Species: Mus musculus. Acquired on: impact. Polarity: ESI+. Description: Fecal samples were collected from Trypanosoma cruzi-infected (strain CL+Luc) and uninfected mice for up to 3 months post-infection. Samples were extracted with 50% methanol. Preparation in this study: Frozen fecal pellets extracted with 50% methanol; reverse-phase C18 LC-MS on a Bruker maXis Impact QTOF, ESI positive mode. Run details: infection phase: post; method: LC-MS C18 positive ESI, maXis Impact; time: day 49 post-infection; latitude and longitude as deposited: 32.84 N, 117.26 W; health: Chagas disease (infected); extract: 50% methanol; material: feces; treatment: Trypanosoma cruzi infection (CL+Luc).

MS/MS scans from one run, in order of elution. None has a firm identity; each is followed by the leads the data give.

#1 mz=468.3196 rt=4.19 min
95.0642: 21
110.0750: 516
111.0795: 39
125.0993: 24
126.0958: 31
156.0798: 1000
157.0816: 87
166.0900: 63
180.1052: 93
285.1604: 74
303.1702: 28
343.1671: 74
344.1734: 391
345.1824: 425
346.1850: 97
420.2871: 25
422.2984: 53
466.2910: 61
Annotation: Tentative composition C28H42N3O3+. A better scan would help confirm this.

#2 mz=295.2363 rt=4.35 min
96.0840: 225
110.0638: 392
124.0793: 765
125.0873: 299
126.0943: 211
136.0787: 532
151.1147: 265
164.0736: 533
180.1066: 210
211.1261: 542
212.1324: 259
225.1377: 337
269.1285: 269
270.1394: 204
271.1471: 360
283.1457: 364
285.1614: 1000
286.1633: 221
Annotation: Unassigned.

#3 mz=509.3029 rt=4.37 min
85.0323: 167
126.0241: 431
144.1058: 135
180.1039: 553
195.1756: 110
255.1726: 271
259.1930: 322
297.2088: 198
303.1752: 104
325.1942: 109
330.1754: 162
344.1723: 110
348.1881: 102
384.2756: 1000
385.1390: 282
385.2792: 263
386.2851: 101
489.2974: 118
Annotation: Precursor loses HF to 489.2974.

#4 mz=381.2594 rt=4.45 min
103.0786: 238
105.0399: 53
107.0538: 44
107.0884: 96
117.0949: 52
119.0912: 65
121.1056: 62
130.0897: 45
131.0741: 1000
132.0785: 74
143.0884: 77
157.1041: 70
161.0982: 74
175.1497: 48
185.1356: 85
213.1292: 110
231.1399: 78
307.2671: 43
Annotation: Formula candidates: C21H37N2O2S+ 0.11.

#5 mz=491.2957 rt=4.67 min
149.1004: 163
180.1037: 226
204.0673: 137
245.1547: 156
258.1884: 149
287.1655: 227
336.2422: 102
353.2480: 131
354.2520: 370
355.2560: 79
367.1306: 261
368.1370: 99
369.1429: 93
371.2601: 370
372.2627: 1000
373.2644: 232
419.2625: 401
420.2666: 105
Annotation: Formula candidates: C27H43N2O4S+ 0.11.

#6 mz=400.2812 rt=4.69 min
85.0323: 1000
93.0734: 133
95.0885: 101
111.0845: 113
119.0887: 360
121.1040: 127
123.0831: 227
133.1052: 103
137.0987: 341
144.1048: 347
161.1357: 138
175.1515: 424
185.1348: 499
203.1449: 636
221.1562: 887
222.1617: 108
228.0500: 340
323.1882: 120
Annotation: Unknown.

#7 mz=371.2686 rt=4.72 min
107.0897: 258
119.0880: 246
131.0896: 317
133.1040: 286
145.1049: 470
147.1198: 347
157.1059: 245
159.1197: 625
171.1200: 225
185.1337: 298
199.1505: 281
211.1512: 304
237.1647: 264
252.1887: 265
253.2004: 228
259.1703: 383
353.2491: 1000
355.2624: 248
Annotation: No confident match or formula.

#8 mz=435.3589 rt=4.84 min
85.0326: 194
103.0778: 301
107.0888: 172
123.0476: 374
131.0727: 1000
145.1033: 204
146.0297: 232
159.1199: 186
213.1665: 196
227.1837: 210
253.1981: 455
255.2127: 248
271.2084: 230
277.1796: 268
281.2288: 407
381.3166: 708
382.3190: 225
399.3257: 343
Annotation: Not annotated.

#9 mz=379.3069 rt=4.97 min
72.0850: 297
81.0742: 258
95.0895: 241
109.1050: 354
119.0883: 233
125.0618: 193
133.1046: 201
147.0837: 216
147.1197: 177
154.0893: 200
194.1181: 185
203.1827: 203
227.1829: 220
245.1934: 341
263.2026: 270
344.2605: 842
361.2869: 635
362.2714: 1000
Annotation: Low-mass fragments fit 125.0618 C7H9O2+.

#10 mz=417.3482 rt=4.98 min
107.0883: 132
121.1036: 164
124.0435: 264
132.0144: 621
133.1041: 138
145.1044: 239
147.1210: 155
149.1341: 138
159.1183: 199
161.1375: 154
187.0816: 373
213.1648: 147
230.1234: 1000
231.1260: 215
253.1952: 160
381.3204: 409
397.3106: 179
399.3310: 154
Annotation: Low-mass fragments fit 159.1183 C12H15+, 149.1341 C11H17+.

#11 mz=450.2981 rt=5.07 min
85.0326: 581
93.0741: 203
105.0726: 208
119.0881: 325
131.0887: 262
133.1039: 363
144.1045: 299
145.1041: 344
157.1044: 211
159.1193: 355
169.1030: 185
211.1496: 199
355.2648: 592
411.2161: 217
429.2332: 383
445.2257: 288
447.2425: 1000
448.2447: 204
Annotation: Low-mass fragments fit 169.1030 C13H13+.

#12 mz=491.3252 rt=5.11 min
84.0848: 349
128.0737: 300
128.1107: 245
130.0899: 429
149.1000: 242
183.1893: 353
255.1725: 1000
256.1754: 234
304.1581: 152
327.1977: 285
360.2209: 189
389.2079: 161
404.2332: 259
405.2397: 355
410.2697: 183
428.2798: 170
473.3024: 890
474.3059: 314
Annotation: Not annotated.

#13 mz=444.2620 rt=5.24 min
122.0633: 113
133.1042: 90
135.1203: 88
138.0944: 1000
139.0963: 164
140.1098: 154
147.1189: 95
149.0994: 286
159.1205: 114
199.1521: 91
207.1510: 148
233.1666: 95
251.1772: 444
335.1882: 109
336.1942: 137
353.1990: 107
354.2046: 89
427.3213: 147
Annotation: Precursor loses C3H9NO2 to 353.1990.

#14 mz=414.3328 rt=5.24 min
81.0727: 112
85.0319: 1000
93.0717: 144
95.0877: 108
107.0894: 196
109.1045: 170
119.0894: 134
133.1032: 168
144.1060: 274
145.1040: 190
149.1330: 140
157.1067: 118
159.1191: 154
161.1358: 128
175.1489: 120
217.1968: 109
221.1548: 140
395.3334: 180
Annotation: Low-mass fragments fit 93.0717 C7H9+.

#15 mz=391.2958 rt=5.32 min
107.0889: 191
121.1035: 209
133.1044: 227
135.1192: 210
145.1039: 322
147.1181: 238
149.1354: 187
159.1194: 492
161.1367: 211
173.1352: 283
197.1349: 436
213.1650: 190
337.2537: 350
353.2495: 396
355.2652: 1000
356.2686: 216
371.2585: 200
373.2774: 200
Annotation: Low-mass fragments fit 147.1181 C11H15+, 135.1192 C10H15+.

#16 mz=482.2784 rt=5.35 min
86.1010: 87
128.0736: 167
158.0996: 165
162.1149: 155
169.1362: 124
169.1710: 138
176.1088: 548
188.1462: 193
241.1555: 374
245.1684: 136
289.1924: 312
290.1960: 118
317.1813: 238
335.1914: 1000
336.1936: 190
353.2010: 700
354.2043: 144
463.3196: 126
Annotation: Low-mass fragments fit 169.1710 C10H21N2+, 169.1362 C9H17N2O+.

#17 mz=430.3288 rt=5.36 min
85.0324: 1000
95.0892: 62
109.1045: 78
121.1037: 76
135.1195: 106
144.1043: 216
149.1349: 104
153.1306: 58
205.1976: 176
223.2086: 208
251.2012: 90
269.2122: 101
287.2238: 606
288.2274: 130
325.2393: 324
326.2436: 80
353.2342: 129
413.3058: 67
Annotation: Low-mass fragments fit 149.1349 C11H17+, 144.1043 C7H14NO2+.

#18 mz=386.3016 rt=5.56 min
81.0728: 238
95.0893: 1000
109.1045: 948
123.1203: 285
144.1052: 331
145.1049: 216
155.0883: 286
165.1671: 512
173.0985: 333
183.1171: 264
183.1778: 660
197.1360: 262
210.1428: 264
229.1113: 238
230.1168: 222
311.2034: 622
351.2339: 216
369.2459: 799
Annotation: Unassigned.

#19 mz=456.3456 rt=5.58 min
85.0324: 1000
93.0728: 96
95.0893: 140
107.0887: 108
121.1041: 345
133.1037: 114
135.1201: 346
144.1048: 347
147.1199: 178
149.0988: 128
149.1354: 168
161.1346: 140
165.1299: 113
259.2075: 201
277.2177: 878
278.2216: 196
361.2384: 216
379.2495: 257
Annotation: Low-mass fragments fit 165.1299 C11H17O+.

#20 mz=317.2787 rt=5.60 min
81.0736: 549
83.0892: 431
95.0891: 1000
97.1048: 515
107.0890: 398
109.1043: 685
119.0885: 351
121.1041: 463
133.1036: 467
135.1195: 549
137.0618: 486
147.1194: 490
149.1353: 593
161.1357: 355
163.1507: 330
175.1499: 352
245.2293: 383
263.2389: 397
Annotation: No confident match or formula.

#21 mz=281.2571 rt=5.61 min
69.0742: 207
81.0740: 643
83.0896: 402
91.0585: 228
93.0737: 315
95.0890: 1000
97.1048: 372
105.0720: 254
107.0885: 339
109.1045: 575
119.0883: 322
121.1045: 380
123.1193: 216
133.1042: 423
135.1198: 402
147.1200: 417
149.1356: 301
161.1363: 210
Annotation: Not annotated.

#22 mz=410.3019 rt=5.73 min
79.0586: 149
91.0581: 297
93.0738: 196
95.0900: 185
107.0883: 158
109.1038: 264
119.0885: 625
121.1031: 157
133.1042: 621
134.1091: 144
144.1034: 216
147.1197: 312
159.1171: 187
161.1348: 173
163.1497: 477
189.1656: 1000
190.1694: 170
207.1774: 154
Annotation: Low-mass fragments fit 163.1497 C12H19+, 121.1031 C9H13+.

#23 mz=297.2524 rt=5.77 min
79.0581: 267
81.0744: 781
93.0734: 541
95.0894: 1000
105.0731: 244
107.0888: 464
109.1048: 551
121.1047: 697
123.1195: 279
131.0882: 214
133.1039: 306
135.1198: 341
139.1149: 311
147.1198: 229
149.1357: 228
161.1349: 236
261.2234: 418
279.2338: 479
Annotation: No confident match or formula.

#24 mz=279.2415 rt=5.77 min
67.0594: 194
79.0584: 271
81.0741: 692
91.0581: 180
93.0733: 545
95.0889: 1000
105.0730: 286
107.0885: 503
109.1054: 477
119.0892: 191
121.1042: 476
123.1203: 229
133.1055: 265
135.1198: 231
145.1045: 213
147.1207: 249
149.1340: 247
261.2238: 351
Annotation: Not annotated.

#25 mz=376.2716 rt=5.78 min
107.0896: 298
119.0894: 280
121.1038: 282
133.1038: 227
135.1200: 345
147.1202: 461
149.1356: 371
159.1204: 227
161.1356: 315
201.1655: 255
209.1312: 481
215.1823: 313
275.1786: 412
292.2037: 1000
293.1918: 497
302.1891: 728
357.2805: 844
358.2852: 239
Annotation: Unknown.
